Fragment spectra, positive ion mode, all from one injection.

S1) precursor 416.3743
abundant [above 20% of base peak]	297.2803 [C19H37O2+],298.2846
less abundant [5-20%]	416.3738 [precursor]
low abundance [below 5%]	132.1021,299.2882,309.2801
Annotation: Tentative composition C24H50NO4+. Confidence 0.75. Retention time: 420 s.
Chance of each structure for C24H50NO4 [M]+: 0.11 CCCCCCCCCCCCCCCCC(=O)OCC[N+](C)(CCO)CCO (in silico); 0.89 other

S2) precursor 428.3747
abundant [above 20% of base peak]	309.2803 [C20H37O2+],310.2836
less abundant [5-20%]	85.0294 [C4H5O2+],426.3618,428.3753 [precursor]
low abundance [below 5%]	95.0857,97.1021 [C7H13+],184.0756
Annotation: Tentatively CCCCCCCCC=CCCCCCCCC(=O)OCC[N+](C)(CCO)CCO or a related isomer (C25H50NO4, [M]+). Confidence 0.58. Retention time: 422 s.
Chance of each structure for C25H50NO4 [M]+: 0.58 CCCCCCCCC=CCCCCCCCC(=O)OCC[N+](C)(CCO)CCO; 0.42 other

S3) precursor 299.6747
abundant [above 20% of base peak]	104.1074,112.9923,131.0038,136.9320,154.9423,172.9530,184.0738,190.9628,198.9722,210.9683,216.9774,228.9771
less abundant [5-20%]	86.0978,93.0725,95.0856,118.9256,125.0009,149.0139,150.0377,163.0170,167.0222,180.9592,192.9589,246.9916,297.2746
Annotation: Low-mass fragments fit 95.0856 C7H11+, 86.0978 C5H12N+. Retention time: 424 s.

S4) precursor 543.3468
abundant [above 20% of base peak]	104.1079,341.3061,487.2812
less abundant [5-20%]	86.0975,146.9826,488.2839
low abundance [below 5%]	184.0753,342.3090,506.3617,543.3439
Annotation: Low-mass fragments fit 104.1079 C5H14NO+, 86.0975 C5H12N+. Retention time: 426 s.

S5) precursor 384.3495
abundant [above 20% of base peak]	283.2645 [C18H35O2+]
less abundant [5-20%]	284.2682,384.3498 [precursor]
low abundance [below 5%]	285.2722
Annotation: Tentative composition C23H46NO3+. Confidence 0.85. Retention time: 426 s.

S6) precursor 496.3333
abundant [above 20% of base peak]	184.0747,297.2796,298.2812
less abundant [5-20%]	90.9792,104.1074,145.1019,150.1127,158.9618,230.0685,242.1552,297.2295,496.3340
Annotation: Low-mass fragments fit 150.1127 C6H16NO3+, 145.1019 C11H13+, 104.1074 C5H14NO+. Retention time: 429 s.

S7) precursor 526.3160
abundant [above 20% of base peak]	104.1085 [C5H14NO+],184.0750 [C5H15NO4P+],341.3062 [C21H41O3+],342.3095,524.3697
less abundant [5-20%]	88.0398 [C3H6NO2+],155.0118 [C3H8O5P+],173.0204,354.3004 [C21H40NO3+],523.3300
low abundance [below 5%]	85.1057,86.0965,95.0863,98.9826,106.0511,125.0014 [C2H6O4P+],185.0786,258.1147,267.2697,308.2962,343.3128,355.3069,393.2419 [C19H38O6P+],506.3529
Annotation: A weak lead: LPS 18:0, C24H48NO9P, [M+H]+. Confidence 0.57. Retention time: 433 s.

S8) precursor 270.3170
abundant [above 20% of base peak]	270.3179 [precursor]
less abundant [5-20%]	71.0865 [C5H11+],85.1022 [C6H13+]
Annotation: The ion is C18H40N+. Confidence 1.00. Retention time: 436 s.

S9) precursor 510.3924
abundant [above 20% of base peak]	104.1081 [C5H14NO+],184.0741 [C5H15NO4P+],508.3727,510.3938 [precursor]
less abundant [5-20%]	86.0987,105.1098,125.0005 [C2H6O4P+],167.9812,181.0293,185.0806,424.2659,449.2471
Annotation: Likely the lipid LPC O-18:0 (C26H56NO6P, [M+H]+). Confidence 0.75. Retention time: 436 s.

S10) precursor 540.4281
abundant [above 20% of base peak]	123.1173 [C9H15+],184.0756,283.2649 [C18H35O2+],340.3221 [C21H42NO2+],341.3266,540.4290 [precursor]
less abundant [5-20%]	102.0927 [C5H12NO+],104.1087,300.2974
low abundance [below 5%]	81.0727,284.2656,340.2228,366.3390,538.3892
Annotation: Ion C31H58NO6+, likely [M+H]+ of C31H57NO6; structure open. A better scan would help confirm this. Confidence 0.73. Retention time: 440 s.
Chance of each structure for C31H57NO6 [M+H]+: 0.18 CCCCCCCCCCCCCCCC(=O)OCCN1C(C)(C)CC(OC(=O)CCC(=O)O)CC1(C)C (in silico); 0.82 other

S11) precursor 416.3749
abundant [above 20% of base peak]	132.1029 [C6H14NO2+],311.2960 [C20H39O2+],312.2991,416.3747 [precursor]
less abundant [5-20%]	88.0766 [C4H10NO+],114.0917 [C6H12NO+],133.1062,150.1137 [C6H16NO3+]
low abundance [below 5%]	283.2655,313.3031
Annotation: Tentatively CCCCCCCCCCCCCCCCCC(=O)OCCN(CCO)CCO or a related isomer (C24H49NO4, [M+H]+). Class: Fatty Acyls. Confidence 0.63. Retention time: 441 s.
Chance of each structure for C24H49NO4 [M+H]+: 0.63 CCCCCCCCCCCCCCCCCC(=O)OCCN(CCO)CCO; 0.37 other

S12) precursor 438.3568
abundant [above 20% of base peak]	132.1027 [C6H14NO2+],438.3563 [precursor]
low abundance [below 5%]	88.0769,114.0924 [C6H12NO+],133.1048,184.0745,367.2000
Annotation: Ion C24H49NNaO4+, likely [M+Na]+ of C24H49NO4; structure open. Confidence 0.80. Retention time: 441 s.
Chance of each structure for C24H49NO4 [M+Na]+: 0.46 CCCCCCCCCCCCCCCCCC(=O)OCCN(CCO)CCO; 0.54 other

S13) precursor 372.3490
abundant [above 20% of base peak]	88.0768 [C4H10NO+],106.0875 [C4H12NO2+],311.2962 [C20H39O2+]
less abundant [5-20%]	312.3003,372.3478 [precursor]
low abundance [below 5%]	70.0642,85.1028,95.0854,117.0677,119.0865 [C9H11+],143.0868,145.1030,229.0398,311.2320,313.2996
Annotation: Tentatively N,N-bis(2-hydroxyethyl)octadecanamide, CCCCCCCCCCCCCCCCCC(=O)N(CCO)CCO or a related isomer (C22H45NO3, [M+H]+). Class: Fatty Acyls. Confidence 0.51. Retention time: 441 s.
Chance of each structure for C22H45NO3 [M+H]+: 0.35 N,N-bis(2-hydroxyethyl)octadecanamide, CCCCCCCCCCCCCCCCCC(=O)N(CCO)CCO; 0.04 2-(2-hydroxyethylamino)ethyl octadecanoate, CCCCCCCCCCCCCCCCCC(=O)OCCNCCO; 0.61 other

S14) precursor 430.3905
abundant [above 20% of base peak]	311.2959 [C20H39O2+],312.2992
less abundant [5-20%]	430.3905 [precursor]
low abundance [below 5%]	313.3018
Annotation: Tentatively bis(2-hydroxyethyl)-methyl-(2-octadecanoyloxyethyl)azanium, CCCCCCCCCCCCCCCCCC(=O)OCC[N+](C)(CCO)CCO or a related isomer (C25H52NO4, [M]+). Confidence 0.62. Retention time: 443 s.
Chance of each structure: 0.62 bis(2-hydroxyethyl)-methyl-(2-octadecanoyloxyethyl)azanium, CCCCCCCCCCCCCCCCCC(=O)OCC[N+](C)(CCO)CCO as [M]+; 0.04 2-(2-prop-2-enoxyethoxy)ethyl octadecanoate, C=CCOCCOCCOC(=O)CCCCCCCCCCCCCCCCC as [M+NH4]+; 0.03 2-[2-[2-(methylamino)ethoxy]ethoxy]ethyl octadecanoate, CCCCCCCCCCCCCCCCCC(=O)OCCOCCOCCNC as [M+H]+; 0.31 other

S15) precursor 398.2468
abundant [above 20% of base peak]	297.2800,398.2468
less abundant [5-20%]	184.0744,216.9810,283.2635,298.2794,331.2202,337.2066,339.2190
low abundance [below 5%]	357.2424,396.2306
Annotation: The ion is C26H33NNaO+. Another ion of the same compound would help confirm this. Retention time: 448 s.

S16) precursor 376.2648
abundant [above 20% of base peak]	119.0862 [C9H11+],145.1021 [C11H13+],159.1179 [C12H15+]
less abundant [5-20%]	86.0610 [C4H8NO+],117.0713 [C9H9+],120.0906,131.0864 [C10H11+],146.1060,160.1221
low abundance [below 5%]	91.0526,118.0738,157.1016,185.1345 [C14H17+],376.2669 [precursor]
Annotation: Ion C26H34NO+, likely [M+H]+ of C26H33NO; structure open. Confidence 0.88. Retention time: 452 s.

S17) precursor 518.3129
abundant [above 20% of base peak]	438.3567 [C24H49NNaO4+],439.3594
less abundant [5-20%]	132.1026 [C6H14NO2+],311.2958 [C20H39O2+]
low abundance [below 5%]	140.0694,312.3001,398.3614,440.3622
Annotation: Ion C24H49NNaO7S+, likely [M+Na]+ of C24H49NO7S; structure open. Confidence 0.89. Retention time: 454 s.
Chance of each structure for C24H49NO7S [M+Na]+: 0.21 CCCCCCCCCCCCCCCCCC(=O)OCCN(CCO)CCOS(=O)(=O)O (in silico); 0.79 other

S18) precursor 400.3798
abundant [above 20% of base peak]	311.2957 [C20H39O2+],312.3004
less abundant [5-20%]	398.2473,400.3789 [precursor]
low abundance [below 5%]	313.3047
Annotation: Tentative composition C24H50NO3+. Confidence 0.86. Retention time: 459 s.
Chance of each structure for C24H50NO3 [M]+: 0.45 2-hydroxyethyl-dimethyl-(2-octadecanoyloxyethyl)azanium, CCCCCCCCCCCCCCCCCC(=O)OCC[N+](C)(C)CCO; 0.55 other

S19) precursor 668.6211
abundant [above 20% of base peak]	184.0749 [C9H12O4+•],283.2648 [C18H35O2+],284.2683,311.2958 [C20H39O2+],668.6225 [precursor]
less abundant [5-20%]	185.0768,312.2989,481.3582,504.2683,622.0310,664.9376,665.4501
low abundance [below 5%]	285.2713,312.2484,341.3073,522.2775,613.3487,665.9446,666.4250
Annotation: Tentative composition C41H82NO5+. Retention time: 461 s.

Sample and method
Organism: Mus musculus
Mass spectrometer: impact
Preparation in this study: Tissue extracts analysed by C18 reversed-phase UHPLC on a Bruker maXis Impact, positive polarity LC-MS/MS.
This injection: treatment: Trichomonas colonization; material: uterus; method: C18 RP-UHPLC positive maXis Impact
